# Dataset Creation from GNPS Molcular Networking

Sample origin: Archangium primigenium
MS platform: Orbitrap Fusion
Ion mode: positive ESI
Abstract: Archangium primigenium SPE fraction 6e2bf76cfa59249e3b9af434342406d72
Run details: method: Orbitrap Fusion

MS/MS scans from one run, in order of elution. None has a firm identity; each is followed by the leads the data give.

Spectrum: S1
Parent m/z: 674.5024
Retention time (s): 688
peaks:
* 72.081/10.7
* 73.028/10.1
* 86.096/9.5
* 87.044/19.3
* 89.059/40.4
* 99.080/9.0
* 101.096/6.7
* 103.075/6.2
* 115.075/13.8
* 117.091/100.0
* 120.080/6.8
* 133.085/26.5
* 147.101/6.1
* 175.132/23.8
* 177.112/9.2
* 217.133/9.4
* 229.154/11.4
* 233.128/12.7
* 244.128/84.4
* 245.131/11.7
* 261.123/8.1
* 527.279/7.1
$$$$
Tentatively PPG (11), CC(O)COC(C)COC(C)COC(C)COC(C)COC(C)COC(C)COC(C)COC(C)COC(C)COC(C)CO or a related isomer (C33H68O12, [M+NH4]+). Class: Organooxygen compounds. Estimated probability 0.52.
Peaks:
73.028 C3H5O2+
87.044 C4H7O2+
89.059 C4H9O2+
99.080 C6H11O+
101.096 C6H13O+
103.075 C5H11O2+
115.075 C6H11O2+
117.091 C6H13O2+
133.085 C6H13O3+
147.101 C7H15O3+
175.132 C9H19O3+
177.112 C8H17O4+

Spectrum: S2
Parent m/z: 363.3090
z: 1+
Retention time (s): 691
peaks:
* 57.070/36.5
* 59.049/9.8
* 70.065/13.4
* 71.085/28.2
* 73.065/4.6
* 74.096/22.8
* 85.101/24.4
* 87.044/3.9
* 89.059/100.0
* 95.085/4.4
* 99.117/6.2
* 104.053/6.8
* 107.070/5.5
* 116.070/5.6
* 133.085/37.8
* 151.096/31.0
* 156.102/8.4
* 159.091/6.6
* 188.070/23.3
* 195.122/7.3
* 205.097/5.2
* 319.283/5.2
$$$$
By mass alone: 159.091 C10H11N2+, 156.102 C8H14NO2+, 151.096 C6H15O4+, 133.085 C6H13O3+, 116.070 C5H10NO2+, 107.070 C4H11O3+, 99.117 C7H15+, 89.059 C4H9O2+, 85.101 C6H13+, 74.096 C4H12N+, 71.085 C5H11+, 70.065 C4H8N+, 59.049 C3H7O+, 57.070 C4H9+.

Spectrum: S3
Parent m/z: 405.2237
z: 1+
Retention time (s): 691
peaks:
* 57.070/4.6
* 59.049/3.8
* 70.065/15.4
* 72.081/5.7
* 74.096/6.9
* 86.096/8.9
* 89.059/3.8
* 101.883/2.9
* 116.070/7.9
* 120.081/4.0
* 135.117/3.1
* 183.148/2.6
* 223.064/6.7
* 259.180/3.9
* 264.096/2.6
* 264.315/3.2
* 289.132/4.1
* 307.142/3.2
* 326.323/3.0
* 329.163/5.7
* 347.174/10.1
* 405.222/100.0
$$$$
By mass alone: 120.081 C8H10N+, 116.070 C5H10NO2+, 89.059 C4H9O2+, 86.096 C5H12N+, 74.096 C4H12N+, 72.081 C4H10N+, 70.065 C4H8N+, 59.049 C3H7O+, 57.070 C4H9+.

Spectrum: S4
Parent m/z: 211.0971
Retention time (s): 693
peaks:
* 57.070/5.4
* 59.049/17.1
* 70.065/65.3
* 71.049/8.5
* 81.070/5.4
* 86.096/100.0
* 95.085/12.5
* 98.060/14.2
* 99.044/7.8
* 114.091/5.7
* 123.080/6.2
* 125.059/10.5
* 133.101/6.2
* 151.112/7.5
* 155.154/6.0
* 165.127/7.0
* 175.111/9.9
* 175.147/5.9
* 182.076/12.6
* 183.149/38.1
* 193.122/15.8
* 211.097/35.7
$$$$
By mass alone: 151.112 C10H15O+, 133.101 C10H13+, 125.059 C7H9O2+, 123.080 C8H11O+, 99.044 C5H7O2+, 95.085 C7H11+, 81.070 C6H9+, 71.049 C4H7O+, 70.065 C4H8N+, 59.049 C3H7O+, 57.070 C4H9+.

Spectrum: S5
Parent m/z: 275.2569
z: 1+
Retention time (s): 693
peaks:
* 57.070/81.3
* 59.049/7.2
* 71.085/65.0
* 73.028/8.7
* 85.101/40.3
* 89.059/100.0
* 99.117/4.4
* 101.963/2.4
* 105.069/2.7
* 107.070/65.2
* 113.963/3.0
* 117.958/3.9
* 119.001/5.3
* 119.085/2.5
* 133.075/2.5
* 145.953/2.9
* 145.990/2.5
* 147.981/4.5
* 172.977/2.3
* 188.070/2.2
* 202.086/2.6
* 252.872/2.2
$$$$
Likely 2-(2-dodecoxyethoxy)ethanol, CCCCCCCCCCCCOCCOCCO or a close isomer (C16H34O3, [M+H]+). Estimated probability 0.77.
Possible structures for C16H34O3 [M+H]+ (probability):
2-(2-dodecoxyethoxy)ethanol, CCCCCCCCCCCCOCCOCCO: 0.77
something else: 0.23
Peaks:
57.070 C4H9+
59.049 C3H7O+
71.085 C5H11+
73.028 C3H5O2+
85.101 C6H13+ (C10H22O3 lost)
99.117 C7H15+ (C9H20O3 lost)
107.070 C4H11O3+ (C12H24 lost)

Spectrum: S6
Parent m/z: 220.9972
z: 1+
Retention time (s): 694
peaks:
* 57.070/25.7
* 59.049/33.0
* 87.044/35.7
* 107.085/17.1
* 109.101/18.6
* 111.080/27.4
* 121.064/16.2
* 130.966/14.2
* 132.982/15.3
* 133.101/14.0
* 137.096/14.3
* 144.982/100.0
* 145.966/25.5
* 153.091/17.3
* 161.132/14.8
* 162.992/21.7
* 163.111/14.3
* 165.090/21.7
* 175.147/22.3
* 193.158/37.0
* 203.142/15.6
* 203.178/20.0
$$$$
Precursor loses C2H5NO2 to 145.966.

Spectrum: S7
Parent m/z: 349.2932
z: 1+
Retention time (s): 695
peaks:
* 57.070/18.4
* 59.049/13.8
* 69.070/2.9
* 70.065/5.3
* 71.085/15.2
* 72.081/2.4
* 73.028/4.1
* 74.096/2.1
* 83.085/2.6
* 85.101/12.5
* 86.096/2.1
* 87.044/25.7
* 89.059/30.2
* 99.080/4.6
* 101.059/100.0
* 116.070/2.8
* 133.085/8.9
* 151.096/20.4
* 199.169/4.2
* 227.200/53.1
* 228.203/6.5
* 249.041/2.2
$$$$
Tentatively 2-[2-[2-(2-undecoxyethoxy)ethoxy]ethoxy]ethanol, CCCCCCCCCCCOCCOCCOCCOCCO or a related isomer (C19H40O5, [M+H]+). Class: Organooxygen compounds. Estimated probability 0.51.
Possible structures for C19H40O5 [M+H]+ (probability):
2-[2-[2-(2-undecoxyethoxy)ethoxy]ethoxy]ethanol, CCCCCCCCCCCOCCOCCOCCOCCO: 0.40
2-[2-[2-[2-(3-methyldecoxy)ethoxy]ethoxy]ethoxy]ethanol, CCCCCCCC(C)CCOCCOCCOCCOCCO: 0.04
2-[2-[2-[2-(2-methyldecoxy)ethoxy]ethoxy]ethoxy]ethanol, CCCCCCCCC(C)COCCOCCOCCOCCO: 0.04
something else: 0.52
Peaks:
57.070 C4H9+
59.049 C3H7O+
71.085 C5H11+
73.028 C3H5O2+
85.101 C6H13+
87.044 C4H7O2+
99.080 C6H11O+
101.059 C5H9O2+
151.096 C6H15O4+ (C13H26O lost)

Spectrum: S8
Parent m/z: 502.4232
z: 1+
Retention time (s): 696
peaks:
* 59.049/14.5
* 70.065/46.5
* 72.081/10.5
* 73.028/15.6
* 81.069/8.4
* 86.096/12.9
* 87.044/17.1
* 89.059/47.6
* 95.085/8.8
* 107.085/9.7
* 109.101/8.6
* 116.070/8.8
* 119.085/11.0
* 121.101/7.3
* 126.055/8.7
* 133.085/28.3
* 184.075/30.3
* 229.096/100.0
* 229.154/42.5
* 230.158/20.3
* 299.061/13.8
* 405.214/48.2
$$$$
By mass alone: 133.085 C6H13O3+, 126.055 C6H8NO2+, 121.101 C9H13+, 119.085 C9H11+, 116.070 C5H10NO2+, 109.101 C8H13+, 107.085 C8H11+, 95.085 C7H11+, 89.059 C4H9O2+, 87.044 C4H7O2+, 86.096 C5H12N+, 81.069 C6H9+, 73.028 C3H5O2+, 72.081 C4H10N+, 70.065 C4H8N+, 59.049 C3H7O+.

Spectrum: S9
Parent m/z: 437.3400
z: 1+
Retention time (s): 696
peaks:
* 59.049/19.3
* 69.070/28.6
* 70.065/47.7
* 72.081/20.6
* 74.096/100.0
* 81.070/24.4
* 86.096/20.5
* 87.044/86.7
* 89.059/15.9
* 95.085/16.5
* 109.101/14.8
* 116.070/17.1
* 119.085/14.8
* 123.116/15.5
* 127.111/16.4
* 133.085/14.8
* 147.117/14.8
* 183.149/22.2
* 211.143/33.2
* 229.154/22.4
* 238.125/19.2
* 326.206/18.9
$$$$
By mass alone: 147.117 C11H15+, 133.085 C6H13O3+, 127.111 C8H15O+, 123.116 C9H15+, 119.085 C9H11+, 116.070 C5H10NO2+, 109.101 C8H13+, 95.085 C7H11+, 89.059 C4H9O2+, 87.044 C4H7O2+, 86.096 C5H12N+, 81.070 C6H9+, 74.096 C4H12N+, 72.081 C4H10N+, 70.065 C4H8N+, 69.070 C5H9+, 59.049 C3H7O+.

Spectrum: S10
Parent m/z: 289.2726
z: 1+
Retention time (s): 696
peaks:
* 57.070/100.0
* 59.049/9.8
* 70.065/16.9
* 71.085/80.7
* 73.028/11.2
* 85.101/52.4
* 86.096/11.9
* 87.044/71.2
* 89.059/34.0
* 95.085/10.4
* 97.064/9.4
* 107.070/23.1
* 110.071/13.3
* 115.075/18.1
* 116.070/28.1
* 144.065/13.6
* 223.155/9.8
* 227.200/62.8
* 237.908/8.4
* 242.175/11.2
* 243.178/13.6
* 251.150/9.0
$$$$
By mass alone: 107.070 C4H11O3+, 89.059 C4H9O2+, 87.044 C4H7O2+, 86.096 C5H12N+, 85.101 C6H13+, 73.028 C3H5O2+, 71.085 C5H11+, 70.065 C4H8N+, 59.049 C3H7O+, 57.070 C4H9+.

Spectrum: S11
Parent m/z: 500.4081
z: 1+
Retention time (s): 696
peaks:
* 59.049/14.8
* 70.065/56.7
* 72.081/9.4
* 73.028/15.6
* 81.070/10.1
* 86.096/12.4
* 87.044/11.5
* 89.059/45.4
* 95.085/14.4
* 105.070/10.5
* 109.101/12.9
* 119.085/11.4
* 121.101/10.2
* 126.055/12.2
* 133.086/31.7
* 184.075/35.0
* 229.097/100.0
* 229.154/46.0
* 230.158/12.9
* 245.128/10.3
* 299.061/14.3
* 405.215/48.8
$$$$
By mass alone: 133.086 C6H13O3+, 126.055 C6H8NO2+, 121.101 C9H13+, 119.085 C9H11+, 109.101 C8H13+, 105.070 C8H9+, 95.085 C7H11+, 89.059 C4H9O2+, 87.044 C4H7O2+, 86.096 C5H12N+, 81.070 C6H9+, 73.028 C3H5O2+, 72.081 C4H10N+, 70.065 C4H8N+, 59.049 C3H7O+.

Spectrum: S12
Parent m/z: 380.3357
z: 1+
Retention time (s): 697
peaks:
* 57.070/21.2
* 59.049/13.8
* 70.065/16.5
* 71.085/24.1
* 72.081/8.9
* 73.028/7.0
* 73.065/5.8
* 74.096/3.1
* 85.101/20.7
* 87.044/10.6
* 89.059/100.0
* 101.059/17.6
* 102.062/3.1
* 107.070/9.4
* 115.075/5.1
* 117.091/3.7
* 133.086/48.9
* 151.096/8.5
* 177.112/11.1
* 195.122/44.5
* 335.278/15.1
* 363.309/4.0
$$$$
Likely 3,6,9,12-Tetraoxatetracosan-1-ol, CCCCCCCCCCCCOCCOCCOCCOCCO or a close isomer (C20H42O5, [M+NH4]+). Class: Organooxygen compounds. Estimated probability 0.77.
Possible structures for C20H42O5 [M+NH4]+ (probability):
3,6,9,12-Tetraoxatetracosan-1-ol, CCCCCCCCCCCCOCCOCCOCCOCCO: 0.77
2-[2-[2-[2-(5-methylundecoxy)ethoxy]ethoxy]ethoxy]ethanol, CCCCCCC(C)CCCCOCCOCCOCCOCCO: 0.05
something else: 0.18
Peaks:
57.070 C4H9+
59.049 C3H7O+
71.085 C5H11+
73.028 C3H5O2+
73.065 C4H9O+
85.101 C6H13+
87.044 C4H7O2+
101.059 C5H9O2+
107.070 C4H11O3+
115.075 C6H11O2+
151.096 C6H15O4+
195.122 C8H19O5+ (C12H27N lost)
335.278 C18H39O5+ (C2H7N lost)

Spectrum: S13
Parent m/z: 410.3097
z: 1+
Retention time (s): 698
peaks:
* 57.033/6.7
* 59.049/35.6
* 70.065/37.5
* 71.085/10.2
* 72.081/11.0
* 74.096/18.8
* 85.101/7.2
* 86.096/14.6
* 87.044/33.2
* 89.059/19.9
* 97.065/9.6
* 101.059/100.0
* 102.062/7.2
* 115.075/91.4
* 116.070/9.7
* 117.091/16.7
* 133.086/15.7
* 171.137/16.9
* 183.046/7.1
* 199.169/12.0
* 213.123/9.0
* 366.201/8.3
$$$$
Ion formula probably C20H44NO7+. Estimated probability 0.55.
Peaks:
57.033 C3H5O+
59.049 C3H7O+
71.085 C5H11+
85.101 C6H13+
87.044 C4H7O2+
89.059 C4H9O2+
97.065 C6H9O+
101.059 C5H9O2+
115.075 C6H11O2+
117.091 C6H13O2+
133.086 C6H13O3+
171.137 C10H19O2+
199.169 C12H23O2+

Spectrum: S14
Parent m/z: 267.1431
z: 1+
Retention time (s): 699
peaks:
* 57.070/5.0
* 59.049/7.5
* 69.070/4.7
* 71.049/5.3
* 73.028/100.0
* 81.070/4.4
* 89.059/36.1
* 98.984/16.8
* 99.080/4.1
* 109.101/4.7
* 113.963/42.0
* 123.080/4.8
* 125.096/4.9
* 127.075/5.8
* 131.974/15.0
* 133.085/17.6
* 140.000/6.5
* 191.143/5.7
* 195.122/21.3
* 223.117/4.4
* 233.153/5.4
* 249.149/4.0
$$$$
Ion C11H23O7+, likely [M+H]+ of C11H22O7; structure open. Estimated probability 0.80.
Peaks:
57.070 C4H9+
59.049 C3H7O+
69.070 C5H9+ (C6H14O7 lost)
71.049 C4H7O+ (C7H16O6 lost)
73.028 C3H5O2+ (C8H18O5 lost)
81.070 C6H9+ (C5H14O7 lost)
89.059 C4H9O2+ (C7H14O5 lost)
99.080 C6H11O+ (C5H12O6 lost)
109.101 C8H13+ (C3H10O7 lost)
123.080 C8H11O+ (C3H12O6 lost)
125.096 C8H13O+ (C3H10O6 lost)
127.075 C7H11O2+ (C4H12O5 lost)
133.085 C6H13O3+ (C5H10O4 lost)
195.122 C8H19O5+ (C3H4O2 lost)
223.117 C9H19O6+ (C2H4O lost)

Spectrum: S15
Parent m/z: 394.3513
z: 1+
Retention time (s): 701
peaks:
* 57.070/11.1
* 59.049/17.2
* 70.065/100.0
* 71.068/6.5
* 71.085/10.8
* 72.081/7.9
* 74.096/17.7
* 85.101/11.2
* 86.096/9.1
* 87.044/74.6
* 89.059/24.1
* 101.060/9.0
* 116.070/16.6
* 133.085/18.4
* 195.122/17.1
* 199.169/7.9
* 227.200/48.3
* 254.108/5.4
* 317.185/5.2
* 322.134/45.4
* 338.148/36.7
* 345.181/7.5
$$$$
Ion formula probably C21H48NO5+. Estimated probability 0.55.
Peaks:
57.070 C4H9+
59.049 C3H7O+
71.085 C5H11+
85.101 C6H13+
87.044 C4H7O2+
101.060 C5H9O2+
195.122 C8H19O5+ (C13H29N lost)
199.169 C12H23O2+ (C9H25NO3 lost)

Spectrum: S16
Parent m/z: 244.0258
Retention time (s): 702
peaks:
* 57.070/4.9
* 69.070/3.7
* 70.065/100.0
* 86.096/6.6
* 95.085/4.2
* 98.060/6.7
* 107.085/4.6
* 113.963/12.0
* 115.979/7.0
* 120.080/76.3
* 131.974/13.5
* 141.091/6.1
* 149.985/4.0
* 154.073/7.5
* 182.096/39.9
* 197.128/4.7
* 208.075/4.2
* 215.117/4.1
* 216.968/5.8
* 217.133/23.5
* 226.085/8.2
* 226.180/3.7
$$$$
By mass alone: 120.080 C8H10N+, 98.060 C5H8NO+, 70.065 C4H8N+.

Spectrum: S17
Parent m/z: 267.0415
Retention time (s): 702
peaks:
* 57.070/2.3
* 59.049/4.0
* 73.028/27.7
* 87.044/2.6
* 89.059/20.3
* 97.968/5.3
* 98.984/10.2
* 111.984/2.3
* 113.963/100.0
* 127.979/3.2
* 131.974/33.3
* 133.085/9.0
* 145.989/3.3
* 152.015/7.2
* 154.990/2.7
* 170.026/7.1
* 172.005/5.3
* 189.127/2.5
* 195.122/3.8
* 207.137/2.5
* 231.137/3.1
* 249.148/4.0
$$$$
Probably not a sample metabolite as such: iron adduct ion, FeC10H15N2O3+. Estimated probability 0.75.

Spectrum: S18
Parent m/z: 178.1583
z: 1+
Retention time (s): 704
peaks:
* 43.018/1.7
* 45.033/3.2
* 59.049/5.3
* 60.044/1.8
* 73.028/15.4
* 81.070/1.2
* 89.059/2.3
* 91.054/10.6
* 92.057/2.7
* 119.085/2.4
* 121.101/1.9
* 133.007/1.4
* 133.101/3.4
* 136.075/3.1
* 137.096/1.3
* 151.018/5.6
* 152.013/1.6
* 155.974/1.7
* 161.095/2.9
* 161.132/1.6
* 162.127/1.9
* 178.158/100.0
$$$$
Ion C12H20N+, likely [M+H]+ of C12H19N; structure open.

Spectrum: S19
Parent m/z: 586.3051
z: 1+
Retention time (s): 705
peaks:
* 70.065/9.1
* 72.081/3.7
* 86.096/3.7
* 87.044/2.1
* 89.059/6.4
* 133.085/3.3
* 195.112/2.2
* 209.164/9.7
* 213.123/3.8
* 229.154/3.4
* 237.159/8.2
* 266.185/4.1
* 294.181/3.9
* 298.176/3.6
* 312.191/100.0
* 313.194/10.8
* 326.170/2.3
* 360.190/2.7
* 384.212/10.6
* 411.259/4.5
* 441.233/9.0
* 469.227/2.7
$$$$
Ion C26H44N5O10+, likely [M+H]+ of C26H43N5O10; structure open. Estimated probability 0.74.
Peaks:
70.065 C4H8N+
89.059 C4H9O2+
209.164 C12H21N2O+
237.159 C13H21N2O2+
266.185 C14H24N3O2+
312.191 C15H26N3O4+
384.212 C18H30N3O6+
411.259 C20H35N4O5+ (C6H9NO5 lost)
441.233 C20H33N4O7+ (C6H11NO3 lost)

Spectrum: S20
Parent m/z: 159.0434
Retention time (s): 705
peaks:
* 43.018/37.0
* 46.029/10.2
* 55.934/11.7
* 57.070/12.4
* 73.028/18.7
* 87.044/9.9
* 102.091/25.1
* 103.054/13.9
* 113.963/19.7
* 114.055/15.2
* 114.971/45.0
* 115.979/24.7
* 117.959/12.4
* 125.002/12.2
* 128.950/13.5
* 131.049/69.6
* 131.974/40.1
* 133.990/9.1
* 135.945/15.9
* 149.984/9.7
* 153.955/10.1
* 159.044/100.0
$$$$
Ion formula probably C10H7O2+.

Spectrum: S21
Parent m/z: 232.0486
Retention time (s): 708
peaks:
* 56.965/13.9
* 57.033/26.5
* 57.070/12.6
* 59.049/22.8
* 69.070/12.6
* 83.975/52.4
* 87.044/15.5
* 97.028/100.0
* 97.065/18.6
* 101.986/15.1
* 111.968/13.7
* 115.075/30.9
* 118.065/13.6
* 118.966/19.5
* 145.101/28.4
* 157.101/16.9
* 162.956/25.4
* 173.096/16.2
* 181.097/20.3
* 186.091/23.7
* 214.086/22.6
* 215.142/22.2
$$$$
By mass alone: 115.075 C6H11O2+, 97.065 C6H9O+, 97.028 C5H5O2+, 87.044 C4H7O2+, 69.070 C5H9+, 59.049 C3H7O+, 57.070 C4H9+, 57.033 C3H5O+.

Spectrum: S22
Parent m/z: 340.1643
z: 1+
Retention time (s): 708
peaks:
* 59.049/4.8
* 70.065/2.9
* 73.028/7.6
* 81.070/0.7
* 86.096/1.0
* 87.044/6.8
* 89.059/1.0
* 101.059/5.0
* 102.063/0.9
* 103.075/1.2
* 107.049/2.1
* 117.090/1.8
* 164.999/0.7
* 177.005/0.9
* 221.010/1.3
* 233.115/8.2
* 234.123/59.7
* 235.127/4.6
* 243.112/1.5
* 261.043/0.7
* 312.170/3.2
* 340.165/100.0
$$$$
Ion C19H22N3O3+, likely [M+H]+ of C19H21N3O3; structure open. Estimated probability 0.78.
Peaks:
59.049 C3H7O+
70.065 C4H8N+
73.028 C3H5O2+
87.044 C4H7O2+
101.059 C5H9O2+
233.115 C12H15N3O2+•
234.123 C12H16N3O2+ (C7H6O lost)
312.170 C18H22N3O2+ (CO lost)
340.165 C19H22N3O3+ precursor
